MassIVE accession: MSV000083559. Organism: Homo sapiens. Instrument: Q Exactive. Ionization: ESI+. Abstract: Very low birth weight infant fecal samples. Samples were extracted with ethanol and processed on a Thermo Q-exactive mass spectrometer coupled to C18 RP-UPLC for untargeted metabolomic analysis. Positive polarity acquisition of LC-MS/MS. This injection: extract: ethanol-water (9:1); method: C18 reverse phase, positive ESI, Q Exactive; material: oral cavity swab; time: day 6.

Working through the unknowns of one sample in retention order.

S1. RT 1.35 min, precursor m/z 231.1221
85.0286 13 C4H5O2+
87.0442 12 C4H7O2+
93.0699 29 C7H9+
95.0492 21 C6H7O+
95.0855 16 C7H11+
98.9754 12
99.0441 30 C5H7O2+
107.0856 14 C8H11+
111.0807 14 C7H11O+
125.0963 21
128.9860 24
135.0803 24
139.0390 100
141.0547 25 C7H9O3+
146.9966 27
153.0912 31 C9H13O2+
167.1069 20 C10H15O2+
174.0253 12
179.1069 14
195.0653 36
227.0230 18
231.1198 30
Result: C11H19O5+; most likely C11H18O5 as [M+H]+. No structure assigned. This scan alone may not settle the call.

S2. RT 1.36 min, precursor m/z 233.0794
81.0702 15 C6H9+
87.0441 28 C4H7O2+
93.0701 16 C7H9+
95.0494 14 C6H7O+
95.0856 49 C7H11+
97.0650 17 C6H9O+
99.0442 27 C5H7O2+
109.0651 16 C7H9O+
111.0807 17 C7H11O+
123.0807 17
139.0395 19 C7H7O3+
139.0755 23 C8H11O2+
140.0426 12
151.0757 18 C9H11O2+
153.0909 30 C9H13O2+
155.0707 16 C8H11O3+
179.1069 17
181.0859 54 C10H13O3+
197.0813 15 C10H13O4+
197.1176 16
199.0963 40
233.0789 100 C11H14NaO4+ precursor
Result: Best ion formula, uncertain: C11H14NaO4+. This scan alone may not settle the call.

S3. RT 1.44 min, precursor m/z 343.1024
69.0338 3
81.0336 7 C5H5O+
85.0285 5 C4H5O2+
87.0441 3
89.0597 3
97.0284 3
99.0441 3
105.0336 10 C7H5O+
109.0285 4
140.0469 6
155.0703 5 C8H11O3+
163.0755 15 C10H11O2+
171.0651 2
181.0496 100 C9H9O4+
182.0530 10
183.1017 5 C10H15O3+
191.0701 3
199.0603 3
263.0915 3
325.0913 6 C15H17O8+
Result: [M+H-H2O]+ of C15H20O10; a weak lead is COc1cc(C(=O)OCC2OC(O)C(O)C(O)C2O)cc(OC)c1O or something close to it. Class: Tannins.
Candidates, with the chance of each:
  COc1cc(C(=O)OCC2OC(O)C(O)C(O)C2O)cc(OC)c1O as [M+H-H2O]+ 0.55
  Benzoic acid + 1O, 2MeO, O-Hex, COc1cc(C(=O)OC2OC(CO)C(O)C(O)C2O)cc(OC)c1O as [M+H-H2O]+ 0.09
  COc1cc2cc(OC)c1OC1OC(COC2=O)C(O)C(O)C1O as [M+H]+ 0.03
  something else 0.33

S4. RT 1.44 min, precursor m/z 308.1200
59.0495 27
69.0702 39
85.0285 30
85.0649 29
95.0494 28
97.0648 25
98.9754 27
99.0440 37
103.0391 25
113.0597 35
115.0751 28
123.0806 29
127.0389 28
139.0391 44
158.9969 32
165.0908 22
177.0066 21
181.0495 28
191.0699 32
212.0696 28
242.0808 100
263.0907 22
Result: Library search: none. Formula: undetermined. Low-mass fragments fit 139.0391 C7H7O3+, 103.0391 C4H7O3+, 95.0494 C6H7O+, 85.0649 C5H9O+, 85.0285 C4H5O2+, 69.0702 C5H9+, 59.0495 C3H7O+.

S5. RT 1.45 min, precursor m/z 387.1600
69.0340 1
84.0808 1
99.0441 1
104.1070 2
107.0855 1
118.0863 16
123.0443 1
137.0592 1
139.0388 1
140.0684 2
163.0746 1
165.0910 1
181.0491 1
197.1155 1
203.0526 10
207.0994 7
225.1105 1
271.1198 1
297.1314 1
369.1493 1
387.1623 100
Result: Best ion formula, uncertain: C16H28NaO9+. This scan alone may not settle the call.

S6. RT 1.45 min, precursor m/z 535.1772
140.0685 10
150.1114 2
205.0477 5 C9H10NaO4+
265.1170 2
333.3282 3
373.1263 48 C18H22NaO7+
374.1277 9
404.9764 2
475.1505 3
535.1791 100 C24H32NaO12+ precursor
Result: The ion is C24H32NaO12+. This scan alone may not settle the call.

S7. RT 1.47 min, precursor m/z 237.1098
71.0494 3 C4H7O+
81.0698 3 C6H9+
95.0492 6 C6H7O+
97.0648 3 C6H9O+
99.0441 5 C5H7O2+
107.0852 3 C8H11+
109.0648 5 C7H9O+
125.0596 3 C7H9O2+
135.0802 5
149.0966 4 C10H13O+
151.0388 4
159.0808 3 C11H11O+
161.0962 3 C11H13O+
173.0956 3
177.0543 3
177.0912 4 C11H13O2+
183.1014 3 C10H15O3+
191.1065 3
201.1118 4 C10H17O4+
219.1015 5
220.0943 4
237.1096 100 C11H18NaO4+ precursor
Result: C11H18NaO4+; most likely C11H18O4 as [M+Na]+. No structure assigned. This scan alone may not settle the call.

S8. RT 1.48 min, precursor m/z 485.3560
81.0701 2
84.0809 4
102.0913 100 C5H12NO+
103.0945 4
123.1167 8 C9H15+
128.1070 5 C7H14NO+
140.0684 5
184.1697 5 C11H22NO+ from *C1CC(C)(C)N(CCO)C(C)(C)C1
283.1511 2
285.1660 5
302.1954 11 C15H28NO5+ from *OC(=O)CCC(=O)OC1CC(C)(C)N(CCO)C(C)(C)C1
485.3582 41 C26H49N2O6+ precursor
Result: Likely CC1(C)CC(OC(=O)CCC(=O)OC2CC(C)(C)N(CCO)C(C)(C)C2)CC(C)(C)N1CCO (C26H48N2O6, [M+H]+). Class: Piperidines.
Candidates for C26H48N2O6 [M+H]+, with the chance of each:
  CC1(C)CC(OC(=O)CCC(=O)OC2CC(C)(C)N(CCO)C(C)(C)C2)CC(C)(C)N1CCO 0.72
  CCON1C(C)(C)CC(OC(=O)CCC(=O)OC2CC(C)(C)N(OCC)C(C)(C)C2)CC1(C)C 0.04
  something else 0.24

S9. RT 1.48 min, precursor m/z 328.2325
89.0598 100 C4H9O2+
90.0630 5
107.0702 2
133.0860 69
134.0892 5
177.1122 23 C8H17O4+
195.1227 5 C8H19O5+
239.1488 4 C10H23O6+
283.1747 84 C12H27O7+
284.1780 12
328.2350 4 C14H34NO7+ precursor
Result: Tentatively CCOCCOCCOCCOCCOCCOCCO (C14H30O7, [M+NH4]+). Class: Organooxygen compounds.
Candidates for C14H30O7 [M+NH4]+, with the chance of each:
  CCOCCOCCOCCOCCOCCOCCO 0.63
  something else 0.37

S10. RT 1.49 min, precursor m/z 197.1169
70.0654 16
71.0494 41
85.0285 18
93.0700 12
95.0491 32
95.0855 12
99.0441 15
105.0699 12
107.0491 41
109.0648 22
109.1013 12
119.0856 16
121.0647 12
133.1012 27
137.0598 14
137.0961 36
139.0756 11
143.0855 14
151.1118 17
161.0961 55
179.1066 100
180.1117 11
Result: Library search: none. Formula: undetermined. Precursor loses H2O to 179.1066, 2 H2O to 161.0961, CH2O2 to 151.1118, C2H4O2 to 137.0961. Low-mass fragments fit 119.0856 C9H11+, 109.1013 C8H13+, 105.0699 C8H9+, 95.0855 C7H11+, 93.0700 C7H9+, 85.0285 C4H5O2+, 71.0494 C4H7O+.

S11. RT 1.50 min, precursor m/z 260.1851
81.0701 33 C6H9+
93.0699 55 C7H9+
95.0492 74 C6H7O+
95.0855 35 C7H11+
97.0648 44 C6H9O+
99.0440 62 C5H7O2+
107.0855 32 C8H11+
109.0649 38 C7H9O+
111.0805 48 C7H11O+
123.0805 89
125.0598 46 C7H9O2+
125.0959 32
127.0756 46 C7H11O2+
129.0546 69 C6H9O3+
139.0753 100 C8H11O2+
143.1067 84 C8H15O2+
151.0757 31
165.0918 32 C10H13O2+
167.0702 75
207.1016 48
225.1122 42
260.1858 48 C13H26NO4+ precursor
Result: The ion is C13H26NO4+. This scan alone may not settle the call.

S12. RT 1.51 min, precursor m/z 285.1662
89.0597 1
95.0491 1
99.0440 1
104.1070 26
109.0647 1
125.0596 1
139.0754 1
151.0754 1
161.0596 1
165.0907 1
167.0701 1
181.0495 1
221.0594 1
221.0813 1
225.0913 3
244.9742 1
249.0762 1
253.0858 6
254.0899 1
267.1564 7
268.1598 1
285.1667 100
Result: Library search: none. Ranked ion formulas (unconfirmed): C10H25N2O7+, score 0.09. Precursor loses H2O to 267.1564. Low-mass fragments fit 104.1070 C5H14NO+. Commonly read as 104.1070 (choline), though other structures fit.

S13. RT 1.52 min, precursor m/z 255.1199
95.0493 3 C6H7O+
97.0646 2 C6H9O+
99.0441 3 C5H7O2+
109.0648 3 C7H9O+
111.0803 2 C7H11O+
123.0803 2
125.0598 3 C7H9O2+
149.0600 2 C9H9O2+
149.0959 2 C10H13O+
177.0910 3 C11H13O2+
181.0491 2
191.1065 2
193.1201 2 C10H18NaO2+
195.0996 6 C9H16NaO3+
196.0966 5
219.1012 3
233.0107 18
237.0756 2
237.1104 8 C11H18NaO4+
238.1125 2
251.0209 2
255.1201 100 C11H20NaO5+ precursor
Result: C11H20NaO5+; most likely C11H20O5 as [M+Na]+. No structure assigned.

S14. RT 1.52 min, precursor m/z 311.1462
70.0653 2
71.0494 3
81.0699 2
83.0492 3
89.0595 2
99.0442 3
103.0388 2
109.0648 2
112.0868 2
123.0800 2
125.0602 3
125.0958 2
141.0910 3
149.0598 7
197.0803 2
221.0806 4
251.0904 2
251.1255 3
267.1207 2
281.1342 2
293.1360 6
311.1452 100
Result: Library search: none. Ranked ion formulas (unconfirmed): C12H19N6O4+, score 0.80. If right, neutral C12H18N6O4, [M+H]+. Under C12H19N6O4+: main product ions: 293.1360 C12H17N6O3+, 281.1342 C11H17N6O3+, 267.1207 C10H15N6O3+, 251.1255 C10H15N6O2+, 141.0910 C8H13O2+, 125.0602 C7H9O2+, 112.0868 C5H10N3+, 109.0648 C7H9O+, 103.0388 C4H7O3+, 99.0442 C5H7O2+, 89.0595 C4H9O2+, 83.0492 C5H7O+, 81.0699 C6H9+, 71.0494 C4H7O+, 70.0653 C4H8N+. Precursor loses H2O to 293.1360, C2H4O2 to 251.1255.

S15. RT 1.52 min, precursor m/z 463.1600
81.0336 5 C5H5O+
85.0285 60 C4H5O2+
97.0285 17 C5H5O2+
99.0441 14 C5H7O2+
103.0389 77 C4H7O3+
109.0284 17 C6H5O2+
127.0390 100 C6H7O3+
145.0496 68 C6H9O4+
163.0601 23 C6H11O5+
169.0496 7 C8H9O4+
187.0601 5 C8H11O5+
205.0472 65 C9H10NaO4+
206.0514 5
207.0653 15 C11H11O4+
231.0655 10 C13H11O4+
247.0803 6
249.0754 13 C13H13O5+
265.1435 5 C15H21O4+
266.0760 8
271.0818 6 C12H15O7+
447.3466 5
463.1573 54 C21H28NaO10+ precursor
Result: Best ion formula, uncertain: C21H28NaO10+. This scan alone may not settle the call.
Candidates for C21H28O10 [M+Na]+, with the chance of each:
  COc1cc(C(O)C(CO)Oc2c(OC)cc(C(O)C(O)CO)cc2OC)ccc1O 0.37
  something else 0.63

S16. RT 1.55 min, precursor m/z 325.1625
70.0654 1
86.0602 2
87.0440 1 C4H7O2+
89.0597 1 C4H9O2+
99.0441 1 C5H7O2+
181.0493 1
185.0806 1 C9H13O4+
197.0806 1 C10H13O4+
265.1051 2 C12H18NaO5+
265.1405 9 C13H22NaO4+
266.1080 1
266.1439 2
267.1185 1
289.1398 1
307.1507 10 C15H24NaO5+
308.1538 2
325.1618 100 C15H26NaO6+ precursor
Result: C15H26NaO6+; most likely C15H26O6 as [M+Na]+. No structure assigned.

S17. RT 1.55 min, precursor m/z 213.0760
85.0648 10 C5H9O+
93.0699 14 C7H9+
95.0491 16 C6H7O+
95.0855 15 C7H11+
107.0491 50 C7H7O+
107.0855 10 C8H11+
109.0648 9 C7H9O+
123.0440 12 C7H7O2+
129.0545 9 C6H9O3+
135.0441 19 C8H7O2+
135.0804 34
140.0467 78 C7H8O3+•
149.0961 10
153.0910 20
155.0703 100 C8H11O3+
156.0737 10
163.0390 75 C9H7O3+
164.0423 9
167.0703 28 C9H11O3+
195.0652 9 C10H11O4+
195.1015 14
213.0759 13 C10H13O5+ precursor
Result: Tentatively Danielone, COc1cc(C(=O)CO)cc(OC)c1O (C10H12O5, [M+H]+).
Candidates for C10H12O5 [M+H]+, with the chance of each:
  Danielone, COc1cc(C(=O)CO)cc(OC)c1O 0.64
  something else 0.36

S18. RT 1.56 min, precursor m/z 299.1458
55.0183 7 C3H3O+
81.0336 8 C5H5O+
89.0597 3 C4H9O2+
95.0491 4 C6H7O+
99.0441 4 C5H7O2+
167.0697 4
169.0496 4
170.0572 6
182.0575 5
185.0810 4 C9H13O4+
194.0576 4
197.0807 13 C10H13O4+
221.0811 5
223.0963 4
251.0907 3
251.1249 4 C12H20NaO4+
263.0911 15
264.0945 3
281.1012 3
281.1350 16 C13H22NaO5+
282.1386 3
299.1454 100 C13H24NaO6+ precursor
Result: C13H24NaO6+; most likely C13H24O6 as [M+Na]+. No structure assigned. This scan alone may not settle the call.

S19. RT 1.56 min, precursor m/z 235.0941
81.0700 7 C6H9+
93.0698 7 C7H9+
95.0491 8 C6H7O+
97.0648 12 C6H9O+
107.0855 9 C8H11+
111.0805 10 C7H11O+
125.0960 13
128.9859 7
135.0805 10
139.0754 12 C8H11O2+
153.0911 24 C9H13O2+
157.0861 17 C8H13O3+
167.0704 12 C9H11O3+
171.1021 10 C9H15O3+
181.0860 8 C10H13O3+
183.0650 8 C9H11O4+
183.1381 17
185.0811 12 C9H13O4+
199.0964 20 C10H15O4+
201.1126 7
211.0546 9
235.0939 100 C11H16NaO4+ precursor
Result: C11H16NaO4+; most likely C11H16O4 as [M+Na]+. No structure assigned.

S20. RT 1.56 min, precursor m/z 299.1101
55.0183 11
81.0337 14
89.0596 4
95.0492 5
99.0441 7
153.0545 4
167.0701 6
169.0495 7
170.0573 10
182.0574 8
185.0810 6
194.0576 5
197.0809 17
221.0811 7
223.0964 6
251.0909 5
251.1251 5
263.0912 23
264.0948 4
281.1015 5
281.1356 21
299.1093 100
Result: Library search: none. Formula: undetermined. Low-mass fragments fit 89.0596 C4H9O2+, 81.0337 C5H5O+, 55.0183 C3H3O+. Commonly read as 89.0596 (polyethylene glycol unit), though other structures fit.

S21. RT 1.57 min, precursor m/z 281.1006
55.0183 46 C3H3O+
81.0337 56 C5H5O+
95.0492 12 C6H7O+
99.0440 27 C5H7O2+
109.0649 10 C7H9O+
136.0754 10
151.0755 11 C9H11O2+
181.0499 11 C9H9O4+
185.0806 10 C9H13O4+
191.0705 15 C11H11O3+
192.0780 13 C11H12O3+•
204.0783 11 C12H12O3+•
206.0575 31
220.0743 11
221.0804 49 C12H13O4+
223.0955 16 C12H15O4+
235.0963 11
241.1410 12
248.0674 10
263.0909 100
264.0941 18
281.1003 94 C12H18NaO6+ precursor
Result: Best ion formula, uncertain: C12H18NaO6+. Another ion of the same compound would help confirm this.

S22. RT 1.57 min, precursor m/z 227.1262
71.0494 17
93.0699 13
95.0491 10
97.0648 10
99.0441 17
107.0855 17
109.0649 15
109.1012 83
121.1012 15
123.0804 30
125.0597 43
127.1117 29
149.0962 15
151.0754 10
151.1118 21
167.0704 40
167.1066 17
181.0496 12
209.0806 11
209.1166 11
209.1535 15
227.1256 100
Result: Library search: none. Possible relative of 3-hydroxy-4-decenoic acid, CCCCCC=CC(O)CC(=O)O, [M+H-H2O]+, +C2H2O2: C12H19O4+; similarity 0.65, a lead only. Formula: undetermined. Precursor loses H2O to 209.1166. Low-mass fragments fit 149.0962 C10H13O+, 109.1012 C8H13+, 109.0649 C7H9O+, 107.0855 C8H11+, 93.0699 C7H9+, 71.0494 C4H7O+.
